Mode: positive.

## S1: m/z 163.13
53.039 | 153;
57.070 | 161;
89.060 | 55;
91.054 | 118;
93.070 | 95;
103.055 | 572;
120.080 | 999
Fragments with one fitting formula: 89.060 C4H9O2+. Formula: undetermined. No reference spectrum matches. Observed at 268 s.

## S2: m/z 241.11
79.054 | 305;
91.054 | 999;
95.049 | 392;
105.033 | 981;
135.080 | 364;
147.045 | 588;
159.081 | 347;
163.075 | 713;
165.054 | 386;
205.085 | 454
Fragments with one fitting formula: 135.080 C9H11O+, 95.049 C6H7O+, 91.054 C7H7+, 79.054 C6H7+. Possible markers: 91.054 (benzyl or tropylium). Formula: undetermined. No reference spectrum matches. Observed at 272 s.

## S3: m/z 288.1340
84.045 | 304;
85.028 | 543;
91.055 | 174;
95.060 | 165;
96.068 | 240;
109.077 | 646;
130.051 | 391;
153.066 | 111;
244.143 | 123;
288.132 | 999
Fragments with one fitting formula: 153.066 C7H9N2O2+, 95.060 C5H7N2+, 91.055 C7H7+, 85.028 C4H5O2+, 84.045 C4H6NO+. Possible markers: 91.055 (benzyl or tropylium), 84.045 (glutamate or glutamine fragment). Formula: undetermined. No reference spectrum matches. Observed at 274 s.

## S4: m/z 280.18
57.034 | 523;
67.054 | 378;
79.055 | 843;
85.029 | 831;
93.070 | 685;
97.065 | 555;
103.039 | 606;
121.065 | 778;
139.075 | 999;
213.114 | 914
Fragments with one fitting formula: 93.070 C7H9+, 67.054 C5H7+, 57.034 C3H5O+. Formula: undetermined. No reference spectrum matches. Observed at 277 s.

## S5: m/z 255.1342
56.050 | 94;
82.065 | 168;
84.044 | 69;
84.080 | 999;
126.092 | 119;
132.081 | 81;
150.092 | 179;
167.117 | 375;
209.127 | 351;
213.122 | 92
Fragments with one fitting formula: 150.092 C9H12NO+, 126.092 C7H12NO+, 84.080 C5H10N+, 84.044 C4H6NO+, 82.065 C5H8N+. Possible markers: 84.080 (lysine or pipecolate immonium). Formula: undetermined. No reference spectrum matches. Observed at 278 s.

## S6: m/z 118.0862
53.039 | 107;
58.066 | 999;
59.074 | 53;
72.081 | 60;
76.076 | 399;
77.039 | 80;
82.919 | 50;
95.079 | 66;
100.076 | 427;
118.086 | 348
Fragments with one fitting formula: 100.076 C5H10NO+, 76.076 C3H10NO+, 72.081 C4H10N+. Formula: undetermined. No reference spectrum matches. Observed at 307 s.

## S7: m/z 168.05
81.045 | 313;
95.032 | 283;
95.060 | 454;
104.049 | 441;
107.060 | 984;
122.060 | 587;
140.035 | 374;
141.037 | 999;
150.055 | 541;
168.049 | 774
Formula: undetermined. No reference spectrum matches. Observed at 499 s.

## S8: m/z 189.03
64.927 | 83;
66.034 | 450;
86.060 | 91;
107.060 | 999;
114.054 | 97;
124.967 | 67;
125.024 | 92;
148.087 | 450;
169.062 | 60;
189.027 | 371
Formula: undetermined. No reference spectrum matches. Observed at 502 s.

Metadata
Sample origin: Homo sapiens
Instrument: Q Exactive
Clinical group: resistant hypertension patients
Smoking: NonSmoker
Extract: chloroform/methanol/water (1:3:1)
Material: urine
Method: pHILIC, Q Exactive, positive mode MS/MS
Data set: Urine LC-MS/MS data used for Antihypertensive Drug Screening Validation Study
